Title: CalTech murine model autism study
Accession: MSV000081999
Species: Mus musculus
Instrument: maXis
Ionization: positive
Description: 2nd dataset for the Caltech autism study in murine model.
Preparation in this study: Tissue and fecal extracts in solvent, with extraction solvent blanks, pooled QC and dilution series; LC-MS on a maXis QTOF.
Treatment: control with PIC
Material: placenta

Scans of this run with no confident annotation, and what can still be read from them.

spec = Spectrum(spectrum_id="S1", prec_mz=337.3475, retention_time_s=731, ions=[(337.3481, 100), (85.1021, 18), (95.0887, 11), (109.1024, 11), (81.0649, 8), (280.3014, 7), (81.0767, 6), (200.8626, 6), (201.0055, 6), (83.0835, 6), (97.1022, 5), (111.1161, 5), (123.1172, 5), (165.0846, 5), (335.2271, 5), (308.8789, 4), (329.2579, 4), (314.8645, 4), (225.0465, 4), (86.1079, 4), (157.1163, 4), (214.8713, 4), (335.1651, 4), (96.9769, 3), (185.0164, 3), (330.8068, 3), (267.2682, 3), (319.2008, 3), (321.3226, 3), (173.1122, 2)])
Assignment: Ion formula probably C23H45O+.

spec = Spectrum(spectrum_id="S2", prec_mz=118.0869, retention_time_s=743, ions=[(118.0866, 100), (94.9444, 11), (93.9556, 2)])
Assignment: Ion formula probably C5H12NO2+.

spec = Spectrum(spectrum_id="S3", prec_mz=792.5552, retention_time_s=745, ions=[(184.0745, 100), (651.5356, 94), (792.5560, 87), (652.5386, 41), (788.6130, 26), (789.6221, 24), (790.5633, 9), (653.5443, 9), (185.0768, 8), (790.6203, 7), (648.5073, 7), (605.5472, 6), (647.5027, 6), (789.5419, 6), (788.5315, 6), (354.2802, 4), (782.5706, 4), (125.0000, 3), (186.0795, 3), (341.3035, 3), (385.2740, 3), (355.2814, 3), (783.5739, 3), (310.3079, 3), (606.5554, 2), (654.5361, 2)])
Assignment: The ion is C45H79NO8P+.

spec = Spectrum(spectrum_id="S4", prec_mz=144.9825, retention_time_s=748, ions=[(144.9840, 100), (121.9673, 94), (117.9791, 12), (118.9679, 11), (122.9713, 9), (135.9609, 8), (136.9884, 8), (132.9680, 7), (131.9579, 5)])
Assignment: Likely inorganic or metal-containing ion.

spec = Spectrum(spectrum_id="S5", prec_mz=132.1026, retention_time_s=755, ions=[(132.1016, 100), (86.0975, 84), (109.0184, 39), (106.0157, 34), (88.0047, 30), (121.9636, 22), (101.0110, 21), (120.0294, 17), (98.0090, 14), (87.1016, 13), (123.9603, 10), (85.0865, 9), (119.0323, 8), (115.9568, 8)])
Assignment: C6H14NO2+; most likely C6H13NO2 as [M+H]+. No structure assigned.

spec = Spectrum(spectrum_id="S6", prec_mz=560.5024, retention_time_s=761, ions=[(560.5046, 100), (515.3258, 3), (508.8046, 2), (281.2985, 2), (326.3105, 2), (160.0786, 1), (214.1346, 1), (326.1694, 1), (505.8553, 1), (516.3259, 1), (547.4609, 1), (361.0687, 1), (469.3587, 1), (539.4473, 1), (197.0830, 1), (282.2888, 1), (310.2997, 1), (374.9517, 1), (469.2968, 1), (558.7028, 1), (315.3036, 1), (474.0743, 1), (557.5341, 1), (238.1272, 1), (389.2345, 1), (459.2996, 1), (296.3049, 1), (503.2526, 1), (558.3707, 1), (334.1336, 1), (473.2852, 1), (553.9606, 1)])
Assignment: The ion is C34H67NNaO3+. Another ion of the same compound would help confirm this.

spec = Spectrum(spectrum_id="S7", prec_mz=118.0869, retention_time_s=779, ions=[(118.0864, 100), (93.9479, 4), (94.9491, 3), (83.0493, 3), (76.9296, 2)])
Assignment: Ion formula probably C5H12NO2+.

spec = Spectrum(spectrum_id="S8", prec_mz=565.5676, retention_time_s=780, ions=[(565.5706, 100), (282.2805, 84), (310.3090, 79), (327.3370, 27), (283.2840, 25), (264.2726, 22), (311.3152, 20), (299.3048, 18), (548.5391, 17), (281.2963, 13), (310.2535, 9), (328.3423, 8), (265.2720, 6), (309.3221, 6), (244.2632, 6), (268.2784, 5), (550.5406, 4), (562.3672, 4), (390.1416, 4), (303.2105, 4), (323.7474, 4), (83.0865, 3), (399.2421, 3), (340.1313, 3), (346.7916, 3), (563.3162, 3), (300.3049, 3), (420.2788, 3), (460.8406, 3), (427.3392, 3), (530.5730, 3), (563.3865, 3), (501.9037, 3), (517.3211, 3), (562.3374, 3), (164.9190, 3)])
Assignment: C36H73N2O2+; most likely C36H72N2O2 as [M+H]+. No structure assigned.

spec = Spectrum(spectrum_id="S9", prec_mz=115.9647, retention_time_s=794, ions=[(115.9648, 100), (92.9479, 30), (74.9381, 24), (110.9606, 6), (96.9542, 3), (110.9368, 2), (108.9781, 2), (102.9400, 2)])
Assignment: Likely inorganic or metal-containing ion.

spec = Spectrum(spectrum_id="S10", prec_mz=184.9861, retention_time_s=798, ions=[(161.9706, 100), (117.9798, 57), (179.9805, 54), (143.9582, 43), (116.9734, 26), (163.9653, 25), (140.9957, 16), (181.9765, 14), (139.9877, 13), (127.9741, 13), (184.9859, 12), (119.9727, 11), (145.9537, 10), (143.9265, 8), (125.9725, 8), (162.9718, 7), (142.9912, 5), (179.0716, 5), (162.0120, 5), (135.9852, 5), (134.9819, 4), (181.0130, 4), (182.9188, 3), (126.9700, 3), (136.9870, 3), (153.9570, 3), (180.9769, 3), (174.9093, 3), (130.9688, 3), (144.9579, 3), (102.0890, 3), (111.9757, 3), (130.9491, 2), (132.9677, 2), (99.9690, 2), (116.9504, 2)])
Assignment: Likely inorganic or metal-containing ion.

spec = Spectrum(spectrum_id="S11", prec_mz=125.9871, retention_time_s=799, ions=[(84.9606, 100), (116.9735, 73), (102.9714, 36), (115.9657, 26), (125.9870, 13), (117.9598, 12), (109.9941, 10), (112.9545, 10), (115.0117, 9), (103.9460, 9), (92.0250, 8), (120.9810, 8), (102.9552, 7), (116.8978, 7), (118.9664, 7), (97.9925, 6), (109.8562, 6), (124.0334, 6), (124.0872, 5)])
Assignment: Likely inorganic or metal-containing ion.

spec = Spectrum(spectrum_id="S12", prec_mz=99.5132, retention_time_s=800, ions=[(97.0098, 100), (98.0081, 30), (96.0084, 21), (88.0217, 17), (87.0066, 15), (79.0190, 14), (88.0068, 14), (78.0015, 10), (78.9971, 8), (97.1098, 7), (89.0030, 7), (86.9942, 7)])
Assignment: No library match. Formula: undetermined.

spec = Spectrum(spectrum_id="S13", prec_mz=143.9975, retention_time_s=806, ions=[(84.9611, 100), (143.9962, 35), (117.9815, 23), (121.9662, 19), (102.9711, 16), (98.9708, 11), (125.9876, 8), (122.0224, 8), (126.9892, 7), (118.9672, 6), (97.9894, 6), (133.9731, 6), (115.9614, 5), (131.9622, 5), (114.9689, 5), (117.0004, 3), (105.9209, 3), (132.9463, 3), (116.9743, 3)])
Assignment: Likely inorganic or metal-containing ion.

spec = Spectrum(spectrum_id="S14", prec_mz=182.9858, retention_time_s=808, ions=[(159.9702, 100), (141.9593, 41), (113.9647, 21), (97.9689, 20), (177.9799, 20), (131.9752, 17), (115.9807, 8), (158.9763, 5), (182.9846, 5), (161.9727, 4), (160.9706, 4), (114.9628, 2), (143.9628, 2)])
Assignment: Likely inorganic or metal-containing ion.

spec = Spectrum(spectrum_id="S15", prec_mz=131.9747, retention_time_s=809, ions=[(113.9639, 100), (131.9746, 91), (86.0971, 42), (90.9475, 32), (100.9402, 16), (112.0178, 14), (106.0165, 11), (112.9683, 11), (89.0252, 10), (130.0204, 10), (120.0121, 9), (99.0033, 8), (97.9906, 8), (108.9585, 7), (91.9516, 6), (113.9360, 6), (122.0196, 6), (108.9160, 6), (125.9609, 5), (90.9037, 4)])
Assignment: Likely inorganic or metal-containing ion.

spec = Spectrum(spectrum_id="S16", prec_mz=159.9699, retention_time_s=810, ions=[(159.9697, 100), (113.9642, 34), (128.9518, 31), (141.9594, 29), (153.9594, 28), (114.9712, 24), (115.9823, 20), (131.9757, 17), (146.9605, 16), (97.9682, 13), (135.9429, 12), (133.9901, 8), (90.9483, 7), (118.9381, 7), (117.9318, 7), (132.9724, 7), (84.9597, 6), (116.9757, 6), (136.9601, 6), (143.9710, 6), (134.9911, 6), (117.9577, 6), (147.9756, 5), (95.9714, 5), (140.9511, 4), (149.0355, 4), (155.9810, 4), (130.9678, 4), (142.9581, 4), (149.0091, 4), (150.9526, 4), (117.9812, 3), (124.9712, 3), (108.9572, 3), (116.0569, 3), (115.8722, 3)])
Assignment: Likely inorganic or metal-containing ion. A better scan would help confirm this.
